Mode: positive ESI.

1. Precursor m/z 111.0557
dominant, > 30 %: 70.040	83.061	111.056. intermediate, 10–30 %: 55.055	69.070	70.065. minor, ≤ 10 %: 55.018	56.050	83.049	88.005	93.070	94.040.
Likely formula C5H6N2O ([M+H]+, ion C5H7N2O+). The spectrum may be mixed. tR 24.2 min. Collision energy 40.

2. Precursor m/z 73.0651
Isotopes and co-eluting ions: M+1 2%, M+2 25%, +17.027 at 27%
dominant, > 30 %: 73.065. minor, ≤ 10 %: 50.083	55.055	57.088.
Composition C4H9O+; not identified further. A better scan would help confirm this. tR 24.2 min. Collision energy 40.

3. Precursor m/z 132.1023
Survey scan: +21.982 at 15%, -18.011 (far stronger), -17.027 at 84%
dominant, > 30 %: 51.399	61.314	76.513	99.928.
Composition C6H14NO2+; not identified further. A better scan would help confirm this. Much of the strong signal is not assigned to this ion. tR 24.2 min. Collision energy 40.

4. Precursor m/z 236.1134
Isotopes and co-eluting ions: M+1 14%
dominant, > 30 %: 146.989	159.066 [C7H11O4+]. intermediate, 10–30 %: 112.074	130.001	229.777.
Tentatively triacetin, CC(=O)OCC(COC(C)=O)OC(C)=O or a related isomer (C9H14O6, [M+NH4]+). tR 24.2 min. Collision energy 40.
Ranked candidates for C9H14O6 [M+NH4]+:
triacetin, CC(=O)OCC(COC(C)=O)OC(C)=O: 41%
other: 59%

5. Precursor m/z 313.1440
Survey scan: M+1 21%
dominant, > 30 %: 91.055 [C7H7+]	149.024 [C8H5O3+]. intermediate, 10–30 %: 193.134.
Likely Benzyl butyl phthalate, CCCCOC(=O)c1ccccc1C(=O)OCc1ccccc1 or a close isomer (C19H20O4, [M+H]+). tR 24.2 min. Collision energy 40.
Ranked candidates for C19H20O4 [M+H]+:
Benzyl butyl phthalate, CCCCOC(=O)c1ccccc1C(=O)OCc1ccccc1: 85%
other: 15%

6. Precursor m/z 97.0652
dominant, > 30 %: 97.065 [C6H9O+ precursor]. intermediate, 10–30 %: 69.071 [C5H9+]	79.055 [C6H7+]	86.015.
Likely formula C6H8O ([M+H]+, ion C6H9O+). The spectrum may be mixed. tR 24.2 min. Collision energy 40.
Ranked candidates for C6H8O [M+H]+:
2-cyclohexen-1-one, O=C1C=CCCC1: 38%
3-methyl-2-cyclopenten-1-one, CC1=CC(=O)CC1: 6%
other: 56%

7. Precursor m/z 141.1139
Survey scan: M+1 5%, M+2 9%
dominant, > 30 %: 85.076 [C4H9N2+]	112.087 [C5H10N3+]	141.114 [C6H13N4+ precursor]. intermediate, 10–30 %: 98.072 [C4H8N3+]. minor, ≤ 10 %: 101.896.
Likely Methenamine, C1N2CN3CN1CN(C2)C3 or a close isomer (C6H12N4, [M+H]+). tR 24.2 min. Collision energy 40.
Ranked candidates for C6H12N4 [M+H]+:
Methenamine, C1N2CN3CN1CN(C2)C3: 40%
1,3,5-triazatricyclo[3.3.1.03,7]nonan-7-amine, NC12CN3CN(CN1C3)C2: 3%
1,2,3,4,5,6,7,8-octahydropyrazino[2,3-b]pyrazine, C1CNC2=C(N1)NCCN2: 3%
other: 54%

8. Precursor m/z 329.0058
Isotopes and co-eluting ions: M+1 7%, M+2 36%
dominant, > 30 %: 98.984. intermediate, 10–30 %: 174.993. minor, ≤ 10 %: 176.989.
Composition C9H19Cl3O4P+; not identified further. The selected precursor is its M+2 isotope peak. tR 24.2 min. Collision energy 40.

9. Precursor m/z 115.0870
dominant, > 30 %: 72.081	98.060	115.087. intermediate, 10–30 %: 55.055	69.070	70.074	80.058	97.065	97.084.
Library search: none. Tentative formulas, best first: C5H11N2O+, score 0.88. The first would be C5H10N2O as [M+H]+. If C5H11N2O+: main product ions: 98.060 C5H8NO+, 72.081 C4H10N+, 55.055 C4H7+. Neutral losses: NH3 to 98.060, HNCO to 72.081. The spectrum may be mixed. tR 24.3 min. Collision energy 40.

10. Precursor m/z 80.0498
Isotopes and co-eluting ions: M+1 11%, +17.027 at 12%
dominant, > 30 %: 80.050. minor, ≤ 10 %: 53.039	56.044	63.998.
Composition C5H6N+; not identified further. tR 24.3 min. Collision energy 40.

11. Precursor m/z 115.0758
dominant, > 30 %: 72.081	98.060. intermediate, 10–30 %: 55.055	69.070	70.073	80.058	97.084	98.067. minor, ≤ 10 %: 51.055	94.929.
Likely formula C6H10O2 ([M+H]+, ion C6H11O2+). The spectrum may be mixed. tR 24.3 min. Collision energy 40.

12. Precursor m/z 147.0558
dominant, > 30 %: 147.056 [C8H7N2O+ precursor]. intermediate, 10–30 %: 91.054 [C7H7+]	130.029. minor, ≤ 10 %: 119.086	120.044 [C7H6NO+]	123.965	129.071	130.040	138.829.
Likely formula C8H6N2O ([M+H]+, ion C8H7N2O+). The spectrum may be mixed. tR 24.3 min. Collision energy 40.
Ranked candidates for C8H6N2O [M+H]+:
2-benzofuran-1,3-diimine, N=C1OC(=N)c2ccccc21: 21%
2-iminoindol-6-ol, N=C1C=c2ccc(O)cc2=N1: 10%
4-quinazolinol, Oc1ncnc2ccccc12: 8%
2H-phthalazin-1-one, O=c1[nH]ncc2ccccc12: 5%
3-aminoisoindol-1-one, NC1=NC(=O)c2ccccc21: 4%
other: 52%

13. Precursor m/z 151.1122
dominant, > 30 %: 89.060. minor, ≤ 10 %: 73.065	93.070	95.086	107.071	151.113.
Composition C10H15O+; not identified further. Much of the strong signal is not assigned to this ion. The spectrum may be mixed. tR 24.3 min. Collision energy 40.

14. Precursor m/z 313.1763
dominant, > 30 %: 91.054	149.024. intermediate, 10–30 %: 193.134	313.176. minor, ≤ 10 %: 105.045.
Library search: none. Tentative formulas, best first: C15H25N2O5+, score 0.96. The first would be C15H24N2O5 as [M+H]+. If C15H25N2O5+: assigned ions: 193.134 C11H17N2O+, 149.024 C8H5O3+, 105.045 C6H5N2+, 91.054 C7H7+. The spectrum may be mixed. tR 24.3 min. Collision energy 40.

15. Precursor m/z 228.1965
dominant, > 30 %: 67.054 [C5H7+]	81.070 [C6H9+]	95.086 [C7H11+]	109.101 [C8H13+]	175.149 [C13H19+]	182.118	210.113. intermediate, 10–30 %: 55.055 [C4H7+]	69.034 [C4H5O+]	69.070 [C5H9+]	83.086 [C6H11+]	97.102 [C7H13+]	107.050 [C7H7O+]	137.097	149.060	164.108	193.159 [C13H21O+]	228.197 [C13H26NO2+ precursor].
Composition C13H26NO2+; not identified further. The spectrum may be mixed. tR 24.3 min. Collision energy 40.
Ranked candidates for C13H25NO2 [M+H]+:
13-aminotridec-8-enoic acid, NCCCCC=CCCCCCCC(=O)O: 12%
other: 88%

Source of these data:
MS platform: Thermo Q Exactive HF-X Orbitrap
Method: positive ion data-dependent MS/MS
Run type: pooled QC
Run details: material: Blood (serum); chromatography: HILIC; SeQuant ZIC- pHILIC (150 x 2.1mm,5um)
Title: Aromatic Microbial Metabolite Hippuric Acid Potentiates Pro-Inflammatory Responses in Macrophages through TLR-MyD88 Signaling and Lipid Remodeling - Non-targeted metabolomics of C57BL/6 mice infected with Escherichia coli
Accession: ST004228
